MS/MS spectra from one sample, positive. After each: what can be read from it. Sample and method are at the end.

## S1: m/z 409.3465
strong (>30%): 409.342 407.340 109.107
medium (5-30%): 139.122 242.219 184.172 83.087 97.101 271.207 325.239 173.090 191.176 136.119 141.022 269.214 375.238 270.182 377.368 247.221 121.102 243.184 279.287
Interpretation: Ion formula probably C29H45O+. Possibly formed in the source. Some main peaks are unassigned, so the spectrum may be mixed. tR 556 s.

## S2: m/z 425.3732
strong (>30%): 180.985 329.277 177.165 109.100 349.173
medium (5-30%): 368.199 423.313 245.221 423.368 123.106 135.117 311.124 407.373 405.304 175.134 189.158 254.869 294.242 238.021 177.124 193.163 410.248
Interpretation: Small ions: 135.117 C10H15+. tR 555 s.

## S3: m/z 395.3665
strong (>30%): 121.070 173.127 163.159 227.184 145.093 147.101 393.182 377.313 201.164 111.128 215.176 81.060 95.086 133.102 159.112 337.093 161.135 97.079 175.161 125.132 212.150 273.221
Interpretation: Ion formula probably C29H47+. This scan alone may not settle the call. Some main peaks are unassigned, so the spectrum may be mixed. tR 555 s.

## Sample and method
Source given for the study: environmental samples
Acquired on: maXis
Run details: setting: temperate forest facility; treatment: cadaver decomposition; material: soil swab near human cadaver; method: reverse phase C18, positive ESI, maXis II
Project: Postmortem interval prediction using metabolomics - Soil samples during body decomposition
